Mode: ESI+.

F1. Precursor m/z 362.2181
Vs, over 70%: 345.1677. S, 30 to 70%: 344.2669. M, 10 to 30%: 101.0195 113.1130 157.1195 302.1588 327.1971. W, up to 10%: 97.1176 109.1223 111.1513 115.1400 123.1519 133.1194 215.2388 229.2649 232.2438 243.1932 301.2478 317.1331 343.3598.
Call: Composition C17H32NO7+; not identified further. A better scan would help confirm this. Some main peaks are unassigned, so the spectrum may be mixed. It comes off at 13.9 min.

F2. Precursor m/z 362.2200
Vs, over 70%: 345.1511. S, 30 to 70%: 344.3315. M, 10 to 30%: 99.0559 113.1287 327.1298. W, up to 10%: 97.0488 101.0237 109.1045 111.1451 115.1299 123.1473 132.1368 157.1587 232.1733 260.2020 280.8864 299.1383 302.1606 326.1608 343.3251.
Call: Low-mass fragments fit 101.0237 C4H5O3+, 99.0559 C4H7N2O+. It comes off at 14.1 min.

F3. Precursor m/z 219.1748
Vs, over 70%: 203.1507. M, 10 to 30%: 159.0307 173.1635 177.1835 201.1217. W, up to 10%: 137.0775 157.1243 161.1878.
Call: Ion formula probably C15H23O+. A better scan would help confirm this. Some main peaks are unassigned, so the spectrum may be mixed. It comes off at 14.4 min.

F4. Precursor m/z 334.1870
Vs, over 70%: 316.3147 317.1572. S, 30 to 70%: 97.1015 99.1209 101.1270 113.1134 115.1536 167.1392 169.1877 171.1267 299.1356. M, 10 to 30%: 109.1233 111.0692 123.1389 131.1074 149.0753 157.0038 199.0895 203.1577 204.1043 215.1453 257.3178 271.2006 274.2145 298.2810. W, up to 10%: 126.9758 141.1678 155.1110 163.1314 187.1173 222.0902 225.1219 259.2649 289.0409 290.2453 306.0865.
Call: Neutral losses: C8H13NO5 to 131.1074. Low-mass fragments fit 131.1074 C7H15O2+, 97.1015 C7H13+. It comes off at 14.2 min.

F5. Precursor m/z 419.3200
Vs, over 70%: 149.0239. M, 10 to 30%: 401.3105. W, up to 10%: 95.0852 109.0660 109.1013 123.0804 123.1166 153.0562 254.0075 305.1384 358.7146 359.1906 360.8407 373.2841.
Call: Neutral losses: H2O to 401.3105. Formula candidates: C23H47O4S+ (score 0.53, explains 48%). The first would be C23H46O4S as [M+H]+. Assuming C23H47O4S+: assigned ions: 401.3105 C23H45O3S+, 123.1166 C9H15+, 123.0804 C8H11O+, 109.1013 C8H13+, 109.0660 C7H9O+, 95.0852 C7H11+. It comes off at 14.0 min.

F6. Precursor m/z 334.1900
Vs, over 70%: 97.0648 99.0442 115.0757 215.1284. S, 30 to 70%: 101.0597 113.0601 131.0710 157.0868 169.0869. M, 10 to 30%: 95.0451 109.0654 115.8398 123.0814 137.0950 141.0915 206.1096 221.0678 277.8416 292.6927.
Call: Low-mass fragments fit 169.0869 C9H13O3+, 157.0868 C8H13O3+, 141.0915 C8H13O2+, 131.0710 C6H11O3+, 123.0814 C8H11O+, 115.0757 C6H11O2+, 113.0601 C6H9O2+, 109.0654 C7H9O+, 101.0597 C5H9O2+, 99.0442 C5H7O2+, 97.0648 C6H9O+. It comes off at 14.3 min.

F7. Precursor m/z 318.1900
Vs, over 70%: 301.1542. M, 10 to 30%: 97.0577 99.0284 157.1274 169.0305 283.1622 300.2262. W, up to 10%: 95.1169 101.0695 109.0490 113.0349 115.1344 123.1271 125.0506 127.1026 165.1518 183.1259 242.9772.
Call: Composition C15H28NO6+; not identified further. A better scan would help confirm this. It comes off at 14.0 min.

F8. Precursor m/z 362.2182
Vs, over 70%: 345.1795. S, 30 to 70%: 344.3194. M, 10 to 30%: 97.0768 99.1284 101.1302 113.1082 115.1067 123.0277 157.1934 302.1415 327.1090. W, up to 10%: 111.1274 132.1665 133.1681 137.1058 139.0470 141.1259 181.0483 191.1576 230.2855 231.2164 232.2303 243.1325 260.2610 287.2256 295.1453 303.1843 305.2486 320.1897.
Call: Composition C17H32NO7+; not identified further. A better scan would help confirm this. It comes off at 14.4 min.

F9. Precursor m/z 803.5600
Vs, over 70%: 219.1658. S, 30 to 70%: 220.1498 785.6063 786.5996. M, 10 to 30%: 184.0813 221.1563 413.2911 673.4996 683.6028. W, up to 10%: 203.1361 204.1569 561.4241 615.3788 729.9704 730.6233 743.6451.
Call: Ion formula probably C48H73N4O6+. The selected precursor is its M+2 isotope peak. It comes off at 14.6 min.

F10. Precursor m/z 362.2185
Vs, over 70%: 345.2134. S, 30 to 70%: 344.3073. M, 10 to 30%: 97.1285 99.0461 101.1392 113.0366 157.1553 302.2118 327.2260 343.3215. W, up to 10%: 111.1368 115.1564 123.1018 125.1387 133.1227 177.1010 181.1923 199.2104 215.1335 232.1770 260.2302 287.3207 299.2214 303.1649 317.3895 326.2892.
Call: Ion formula probably C17H32NO7+. A better scan would help confirm this. It comes off at 14.2 min.

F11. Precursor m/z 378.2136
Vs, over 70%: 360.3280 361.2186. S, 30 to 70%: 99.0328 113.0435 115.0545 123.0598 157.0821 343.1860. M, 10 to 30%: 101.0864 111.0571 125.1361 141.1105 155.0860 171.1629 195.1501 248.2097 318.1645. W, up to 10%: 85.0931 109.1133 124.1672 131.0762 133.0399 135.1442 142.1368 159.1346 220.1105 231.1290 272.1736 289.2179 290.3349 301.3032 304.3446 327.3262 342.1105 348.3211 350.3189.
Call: Low-mass fragments fit 155.0860 C12H11+, 115.0545 C9H7+. It comes off at 14.2 min.

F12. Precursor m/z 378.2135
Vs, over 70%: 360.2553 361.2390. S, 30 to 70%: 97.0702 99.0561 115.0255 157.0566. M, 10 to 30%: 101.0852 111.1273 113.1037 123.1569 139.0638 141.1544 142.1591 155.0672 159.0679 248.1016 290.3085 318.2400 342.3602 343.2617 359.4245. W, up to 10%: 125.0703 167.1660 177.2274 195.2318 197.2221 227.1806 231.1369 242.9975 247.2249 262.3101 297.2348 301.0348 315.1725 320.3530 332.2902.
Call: Low-mass fragments fit 142.1591 C9H20N+, 99.0561 C4H7N2O+. It comes off at 14.7 min.

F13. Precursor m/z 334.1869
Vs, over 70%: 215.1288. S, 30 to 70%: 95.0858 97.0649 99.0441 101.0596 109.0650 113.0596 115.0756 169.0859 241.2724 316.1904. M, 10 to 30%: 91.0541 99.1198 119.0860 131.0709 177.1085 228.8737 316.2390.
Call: Ion formula probably C15H28NO7+. The call may need more than this one scan. Confidence 0.79. It comes off at 14.6 min.
Peak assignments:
91.0541 C7H7+
95.0858 C7H11+
97.0649 C6H9O+
99.0441 C5H7O2+
101.0596 C5H9O2+
109.0650 C7H9O+
113.0596 C6H9O2+
115.0756 C6H11O2+
119.0860 C9H11+
131.0709 C6H11O3+
169.0859 C9H13O3+
215.1288 C11H19O4+

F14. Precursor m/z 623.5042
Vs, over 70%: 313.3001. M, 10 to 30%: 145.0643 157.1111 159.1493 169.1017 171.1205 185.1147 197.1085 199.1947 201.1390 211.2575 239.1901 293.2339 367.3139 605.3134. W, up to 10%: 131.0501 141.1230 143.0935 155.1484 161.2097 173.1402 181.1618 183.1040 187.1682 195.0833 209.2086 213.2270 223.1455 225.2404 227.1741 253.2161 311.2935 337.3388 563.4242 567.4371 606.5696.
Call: Composition C41H67O4+; not identified further. A better scan would help confirm this. Some main peaks are unassigned, so the spectrum may be mixed. It comes off at 14.5 min.

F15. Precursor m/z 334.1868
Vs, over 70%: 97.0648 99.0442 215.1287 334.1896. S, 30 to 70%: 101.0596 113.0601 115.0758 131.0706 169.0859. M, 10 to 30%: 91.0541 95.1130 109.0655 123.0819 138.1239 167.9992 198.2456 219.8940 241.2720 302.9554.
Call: Ion formula probably C15H28NO7+. A better scan would help confirm this. Confidence 0.74. It comes off at 14.0 min.
Peak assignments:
91.0541 C7H7+
97.0648 C6H9O+
99.0442 C5H7O2+
101.0596 C5H9O2+
109.0655 C7H9O+
113.0601 C6H9O2+
115.0758 C6H11O2+
131.0706 C6H11O3+
169.0859 C9H13O3+
215.1287 C11H19O4+
334.1896 precursor

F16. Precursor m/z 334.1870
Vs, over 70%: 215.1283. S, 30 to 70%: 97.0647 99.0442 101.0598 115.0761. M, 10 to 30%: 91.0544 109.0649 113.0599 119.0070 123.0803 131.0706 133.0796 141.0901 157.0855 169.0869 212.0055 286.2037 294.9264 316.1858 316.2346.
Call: Ion formula probably C15H28NO7+. The call may need more than this one scan. Confidence 0.77. It comes off at 14.2 min.
Peak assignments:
91.0544 C7H7+
97.0647 C6H9O+
99.0442 C5H7O2+
101.0598 C5H9O2+
109.0649 C7H9O+
113.0599 C6H9O2+
115.0761 C6H11O2+
123.0803 C8H11O+
131.0706 C6H11O3+
157.0855 C8H13O3+
169.0869 C9H13O3+
215.1283 C11H19O4+

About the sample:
Sample origin: Homo sapiens
MS platform: LTQ Velos ETD
Study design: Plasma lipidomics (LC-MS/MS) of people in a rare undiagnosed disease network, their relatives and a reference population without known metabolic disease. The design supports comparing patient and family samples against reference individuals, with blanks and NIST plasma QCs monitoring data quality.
Method: LC-MS/MS lipidomics positive mode
Material: blood plasma
Clinical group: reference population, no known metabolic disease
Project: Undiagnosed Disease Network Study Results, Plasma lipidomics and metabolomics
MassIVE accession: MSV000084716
